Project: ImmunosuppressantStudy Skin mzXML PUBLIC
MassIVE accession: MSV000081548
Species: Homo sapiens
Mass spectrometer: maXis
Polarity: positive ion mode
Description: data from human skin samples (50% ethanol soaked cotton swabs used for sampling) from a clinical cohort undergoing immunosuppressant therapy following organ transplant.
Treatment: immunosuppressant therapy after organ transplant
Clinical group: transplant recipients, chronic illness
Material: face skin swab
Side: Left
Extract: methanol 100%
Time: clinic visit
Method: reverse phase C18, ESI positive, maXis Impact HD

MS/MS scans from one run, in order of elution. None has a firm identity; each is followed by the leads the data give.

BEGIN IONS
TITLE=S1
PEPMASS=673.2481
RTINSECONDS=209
85.0310 87
86.0976 67
97.0205 79
111.0448 67 C6H7O2+
125.0596 79 C7H9O2+
127.0406 67
151.0394 959 C8H7O3+
152.0415 151
153.0466 77
161.1203 79
163.0755 73 C10H11O2+
164.0787 113
169.0491 131 C8H9O4+
171.0586 66
177.0572 72
181.0498 999 C9H9O4+
184.0841 67
189.0929 89
195.0949 64
199.0582 93
201.0872 66
217.1184 67
219.0977 81
232.1109 64
235.1029 66
282.0870 66
299.1282 85 C18H19O4+
301.1707 75
305.0643 66 C15H13O7+
313.0974 103
325.0898 113
343.1063 77
344.1052 67
383.1188 72 C14H23O12+
563.5778 66
671.3412 89
END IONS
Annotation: Best ion formula, uncertain: C34H41O14+. Confidence 0.56.
Ranked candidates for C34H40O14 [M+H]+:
  COc1cc(C(=O)OCC2OC(OCC3C(CO)Cc4cc(OC)c(O)cc4C3c3ccc(O)c(OC)c3)C(O)C(O)C2O)ccc1O, p=0.08
  Saccharumoside A, COc1cc(C(=O)OCC2OC(Oc3ccc(C4Oc5c(OC)cc(CCCO)cc5C4CO)cc3OC)C(O)C(O)C2O)ccc1O, p=0.06
  COc1ccc(C(=O)OCC2OC(OCC3C(CO)Cc4cc(OC)c(O)cc4C3c3ccc(O)c(OC)c3)C(O)C(O)C2O)cc1O, p=0.04
  other, p=0.82

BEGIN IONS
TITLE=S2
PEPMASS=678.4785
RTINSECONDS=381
89.0594 277 C4H9O2+
121.0646 195 C8H9O+
131.0727 112
133.0874 426
142.0685 74
147.0811 170 C10H11O+
149.0959 85 C10H13O+
153.0861 103
161.0850 70
163.1083 146
164.1476 70
165.0912 144 C10H13O2+
177.1119 107 C8H17O4+
185.1493 74
189.0906 94 C12H13O2+
191.1093 92
191.1652 94 C10H23O3+
209.1212 238 C15H15N+•
221.1373 159 C10H21O5+
227.1334 105
247.2048 798 C17H27O+
248.2085 164
273.2270 123
274.2226 77
289.2560 127
291.2305 999 C19H31O2+
292.2331 133
293.2165 70
335.2552 170
336.2581 120
455.2224 76
535.3204 92
551.3172 79
661.4476 151
675.4351 98
678.4783 166 precursor
END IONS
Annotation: Best ion formula, uncertain: C35H68NO11+. Confidence 0.78.

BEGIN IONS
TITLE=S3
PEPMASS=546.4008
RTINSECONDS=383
85.1006 93 C6H13+
99.0818 83
113.0601 78 C6H9O2+
121.0635 316
125.0931 132
133.0378 78
133.0853 228
135.0829 154
147.0808 120 C10H11O+
149.0936 91
150.0973 78
163.1138 115
165.0901 333 C10H13O2+
177.1073 95
209.1151 174
223.2083 83
233.0859 81
233.1161 98 C14H17O3+
247.2047 999 C17H27O+
248.2052 193
259.1288 93
275.2014 83 C18H27O2+
291.1976 100 C21H25N+•
291.2308 534 C19H31O2+
292.2360 118
323.1794 95
335.2518 110
339.2529 137 C20H35O4+
342.1852 93
350.3078 91 C22H40NO2+
362.1243 86
404.2357 86
438.3353 83
451.3132 105
529.3721 218 C29H53O8+ (loss of NH3)
530.3878 83
END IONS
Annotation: Best ion formula, uncertain: C29H56NO8+. Confidence 0.74.
Ranked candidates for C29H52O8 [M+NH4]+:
  CCCCCCCCCc1ccc(OCCOCCOCCOCCOCCOCCOCCO)cc1, p=0.30
  CCCCCCCCCc1ccccc1OCCOCCOCCOCCOCCOCCOCCO, p=0.05
  CC(C)CCCCCCc1ccccc1OCCOCCOCCOCCOCCOCCOCCO, p=0.04
  other, p=0.61

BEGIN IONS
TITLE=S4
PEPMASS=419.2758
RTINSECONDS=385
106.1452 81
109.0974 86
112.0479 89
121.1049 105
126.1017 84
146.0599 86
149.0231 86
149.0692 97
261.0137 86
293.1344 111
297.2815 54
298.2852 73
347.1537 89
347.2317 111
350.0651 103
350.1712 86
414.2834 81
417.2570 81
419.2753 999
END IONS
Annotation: Best ion formula, uncertain: C23H40NaO5+. This ion alone may not settle the call.

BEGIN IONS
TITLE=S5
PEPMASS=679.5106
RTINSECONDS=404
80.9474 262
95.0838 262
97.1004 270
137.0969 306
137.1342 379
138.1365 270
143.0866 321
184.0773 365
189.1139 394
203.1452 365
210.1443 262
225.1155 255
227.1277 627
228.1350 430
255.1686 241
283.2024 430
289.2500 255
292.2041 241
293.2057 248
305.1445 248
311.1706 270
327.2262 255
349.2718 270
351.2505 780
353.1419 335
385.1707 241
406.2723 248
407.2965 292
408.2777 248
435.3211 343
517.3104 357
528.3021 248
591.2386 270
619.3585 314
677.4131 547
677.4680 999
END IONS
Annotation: Low-mass fragments fit 143.0866 C11H11+, 137.0969 C9H13O+, 97.1004 C7H13+.

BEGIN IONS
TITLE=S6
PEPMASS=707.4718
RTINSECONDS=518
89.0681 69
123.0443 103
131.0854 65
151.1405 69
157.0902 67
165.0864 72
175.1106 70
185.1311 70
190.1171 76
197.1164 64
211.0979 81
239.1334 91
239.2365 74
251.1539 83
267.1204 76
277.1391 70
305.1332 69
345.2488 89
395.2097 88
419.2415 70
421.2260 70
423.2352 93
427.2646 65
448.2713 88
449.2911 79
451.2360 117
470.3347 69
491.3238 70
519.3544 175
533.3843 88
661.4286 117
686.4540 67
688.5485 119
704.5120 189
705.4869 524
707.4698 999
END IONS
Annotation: Losses from the precursor: C2H6O to 661.4286. Low-mass fragments fit 131.0854 C10H11+.

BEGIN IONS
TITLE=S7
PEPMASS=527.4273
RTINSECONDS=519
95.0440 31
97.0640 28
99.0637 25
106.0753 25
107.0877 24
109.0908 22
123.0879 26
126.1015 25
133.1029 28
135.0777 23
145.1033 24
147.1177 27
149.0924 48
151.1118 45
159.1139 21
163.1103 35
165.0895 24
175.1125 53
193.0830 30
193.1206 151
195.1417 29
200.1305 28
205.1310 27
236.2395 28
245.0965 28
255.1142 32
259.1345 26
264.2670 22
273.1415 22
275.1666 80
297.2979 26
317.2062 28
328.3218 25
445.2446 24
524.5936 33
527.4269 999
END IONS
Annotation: Low-mass fragments fit 147.1177 C11H15+.

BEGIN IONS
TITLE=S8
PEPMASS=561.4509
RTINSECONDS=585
263.1636 999 C16H23O3+
264.1665 124
267.1639 41
559.3806 116
559.4285 49
559.4750 55
559.5206 62
561.4489 244 precursor
END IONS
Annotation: Best ion formula, uncertain: C35H61O5+. This scan alone may not settle the call. Confidence 0.83.
